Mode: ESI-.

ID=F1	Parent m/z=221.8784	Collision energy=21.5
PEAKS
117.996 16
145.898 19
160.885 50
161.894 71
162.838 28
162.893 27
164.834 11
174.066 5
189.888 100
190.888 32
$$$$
Reads as inorganic or metal-containing ion. RT = 34.7 min

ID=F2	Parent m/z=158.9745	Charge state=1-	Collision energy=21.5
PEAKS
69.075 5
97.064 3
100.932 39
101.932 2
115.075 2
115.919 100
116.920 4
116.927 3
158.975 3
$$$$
Reads as inorganic or metal-containing ion. RT = 34.7 min

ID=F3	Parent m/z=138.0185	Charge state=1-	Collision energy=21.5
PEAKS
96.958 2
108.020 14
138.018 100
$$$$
Reads as inorganic or metal-containing ion. A better scan would help confirm this. RT = 34.8 min

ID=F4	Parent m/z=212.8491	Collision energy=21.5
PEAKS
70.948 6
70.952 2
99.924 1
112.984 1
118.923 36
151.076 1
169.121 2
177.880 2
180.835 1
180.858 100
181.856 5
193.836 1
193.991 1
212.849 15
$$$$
Reads as inorganic or metal-containing ion. The spectrum may be mixed. RT = 34.7 min

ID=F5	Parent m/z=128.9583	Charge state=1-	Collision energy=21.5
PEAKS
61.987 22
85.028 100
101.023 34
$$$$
Reads as inorganic or metal-containing ion. A better scan would help confirm this. The spectrum may be mixed. RT = 34.7 min

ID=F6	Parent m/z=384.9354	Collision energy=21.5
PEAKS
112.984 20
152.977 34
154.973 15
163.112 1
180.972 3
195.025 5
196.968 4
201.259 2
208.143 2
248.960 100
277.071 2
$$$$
Reads as inorganic or metal-containing ion. RT = 34.7 min

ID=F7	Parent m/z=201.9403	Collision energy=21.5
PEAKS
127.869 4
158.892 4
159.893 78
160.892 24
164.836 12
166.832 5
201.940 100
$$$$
Reads as inorganic or metal-containing ion. RT = 34.7 min

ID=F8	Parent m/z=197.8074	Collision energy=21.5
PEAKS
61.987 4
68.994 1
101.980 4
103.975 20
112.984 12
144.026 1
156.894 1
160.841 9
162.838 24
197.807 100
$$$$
Reads as inorganic or metal-containing ion. RT = 34.7 min

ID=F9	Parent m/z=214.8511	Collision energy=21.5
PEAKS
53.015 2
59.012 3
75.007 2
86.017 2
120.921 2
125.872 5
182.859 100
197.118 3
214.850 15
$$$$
Reads as inorganic or metal-containing ion. A better scan would help confirm this. The spectrum may be mixed. RT = 34.7 min

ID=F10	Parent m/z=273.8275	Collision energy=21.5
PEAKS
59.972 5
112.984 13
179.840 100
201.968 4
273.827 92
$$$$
Reads as inorganic or metal-containing ion. A better scan would help confirm this. RT = 34.7 min

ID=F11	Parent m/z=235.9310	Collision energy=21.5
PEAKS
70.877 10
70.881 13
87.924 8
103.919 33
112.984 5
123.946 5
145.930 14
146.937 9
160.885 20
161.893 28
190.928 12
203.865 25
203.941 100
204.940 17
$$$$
Reads as inorganic or metal-containing ion. The spectrum may be mixed. RT = 34.7 min

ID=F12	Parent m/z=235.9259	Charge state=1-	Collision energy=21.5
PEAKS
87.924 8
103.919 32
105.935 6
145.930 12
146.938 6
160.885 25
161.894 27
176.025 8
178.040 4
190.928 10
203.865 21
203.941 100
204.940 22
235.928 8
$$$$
Reads as inorganic or metal-containing ion. RT = 34.7 min

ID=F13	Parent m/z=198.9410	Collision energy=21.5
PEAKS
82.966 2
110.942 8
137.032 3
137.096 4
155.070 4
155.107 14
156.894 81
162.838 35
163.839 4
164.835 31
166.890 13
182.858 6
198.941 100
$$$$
Reads as inorganic or metal-containing ion. The spectrum may be mixed. RT = 34.7 min

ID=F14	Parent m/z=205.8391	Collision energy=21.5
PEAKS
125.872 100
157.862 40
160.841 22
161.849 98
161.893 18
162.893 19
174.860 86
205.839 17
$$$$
Reads as inorganic or metal-containing ion. RT = 34.7 min

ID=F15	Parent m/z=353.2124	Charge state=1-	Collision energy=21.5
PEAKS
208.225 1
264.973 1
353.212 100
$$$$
Ion formula probably C23H29O3-. A better scan would help confirm this. RT = 34.8 min

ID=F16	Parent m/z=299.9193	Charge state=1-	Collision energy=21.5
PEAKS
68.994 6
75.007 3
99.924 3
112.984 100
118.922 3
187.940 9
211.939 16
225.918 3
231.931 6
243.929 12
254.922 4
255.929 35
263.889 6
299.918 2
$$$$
Reads as inorganic or metal-containing ion. RT = 34.8 min

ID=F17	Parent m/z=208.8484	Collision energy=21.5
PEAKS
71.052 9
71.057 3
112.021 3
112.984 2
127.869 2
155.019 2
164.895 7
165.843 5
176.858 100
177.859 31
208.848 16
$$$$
Reads as inorganic or metal-containing ion. RT = 34.7 min

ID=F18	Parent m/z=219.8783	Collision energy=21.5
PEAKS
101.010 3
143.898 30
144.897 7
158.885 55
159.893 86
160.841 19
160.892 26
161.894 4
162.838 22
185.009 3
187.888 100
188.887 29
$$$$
Reads as inorganic or metal-containing ion. RT = 34.7 min

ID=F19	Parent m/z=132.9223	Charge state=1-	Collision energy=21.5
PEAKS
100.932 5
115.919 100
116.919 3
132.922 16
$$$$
Reads as inorganic or metal-containing ion. A better scan would help confirm this. RT = 34.8 min

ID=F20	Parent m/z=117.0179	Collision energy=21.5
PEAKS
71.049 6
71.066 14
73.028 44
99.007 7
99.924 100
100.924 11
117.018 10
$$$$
Reads as inorganic or metal-containing ion. The spectrum may be mixed. RT = 34.8 min

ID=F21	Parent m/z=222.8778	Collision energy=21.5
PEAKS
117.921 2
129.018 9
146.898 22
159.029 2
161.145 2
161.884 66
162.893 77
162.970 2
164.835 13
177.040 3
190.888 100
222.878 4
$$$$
Reads as inorganic or metal-containing ion. RT = 34.8 min

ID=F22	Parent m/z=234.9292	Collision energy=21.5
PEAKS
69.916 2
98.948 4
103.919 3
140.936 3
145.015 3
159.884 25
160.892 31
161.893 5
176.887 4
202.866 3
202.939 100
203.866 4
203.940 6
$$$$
Reads as inorganic or metal-containing ion. RT = 34.7 min

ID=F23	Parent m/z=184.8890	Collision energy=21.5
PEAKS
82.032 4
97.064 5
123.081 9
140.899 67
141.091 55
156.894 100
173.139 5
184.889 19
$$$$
Mass differences fit CO to 156.894, CO2 to 140.899. Formula: undetermined. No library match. The spectrum may be mixed. RT = 34.7 min

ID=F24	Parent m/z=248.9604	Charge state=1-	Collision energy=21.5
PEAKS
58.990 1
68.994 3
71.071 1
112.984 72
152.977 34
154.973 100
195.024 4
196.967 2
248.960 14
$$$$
Reads as inorganic or metal-containing ion. RT = 34.7 min

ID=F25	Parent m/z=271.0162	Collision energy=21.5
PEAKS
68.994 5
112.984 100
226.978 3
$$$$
Reads as inorganic or metal-containing ion. RT = 34.8 min

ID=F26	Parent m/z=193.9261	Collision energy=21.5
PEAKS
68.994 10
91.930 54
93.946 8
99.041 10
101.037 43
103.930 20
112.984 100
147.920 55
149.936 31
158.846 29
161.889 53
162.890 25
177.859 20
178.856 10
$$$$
Reads as inorganic or metal-containing ion. The spectrum may be mixed. RT = 34.7 min

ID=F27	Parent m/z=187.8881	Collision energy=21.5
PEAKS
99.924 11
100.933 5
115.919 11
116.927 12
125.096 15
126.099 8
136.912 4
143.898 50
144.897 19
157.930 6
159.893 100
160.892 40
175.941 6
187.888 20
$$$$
Reads as inorganic or metal-containing ion. RT = 34.7 min

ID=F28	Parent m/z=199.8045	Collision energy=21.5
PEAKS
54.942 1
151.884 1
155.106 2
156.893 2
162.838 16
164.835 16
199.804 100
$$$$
Reads as inorganic or metal-containing ion. A better scan would help confirm this. RT = 34.8 min

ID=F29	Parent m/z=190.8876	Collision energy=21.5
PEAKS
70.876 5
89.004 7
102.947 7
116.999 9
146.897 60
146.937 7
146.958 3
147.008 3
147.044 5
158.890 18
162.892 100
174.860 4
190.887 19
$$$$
Reads as inorganic or metal-containing ion. The spectrum may be mixed. RT = 34.8 min

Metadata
Species: Solanum lycopersicum
MS platform: Thermo Q Exactive Plus Orbitrap
Method: C30 reversed phase, negative mode
Strain: Moneymaker
Material: roots
Treatment: hypoxia (48 h waterlogging)
Extract: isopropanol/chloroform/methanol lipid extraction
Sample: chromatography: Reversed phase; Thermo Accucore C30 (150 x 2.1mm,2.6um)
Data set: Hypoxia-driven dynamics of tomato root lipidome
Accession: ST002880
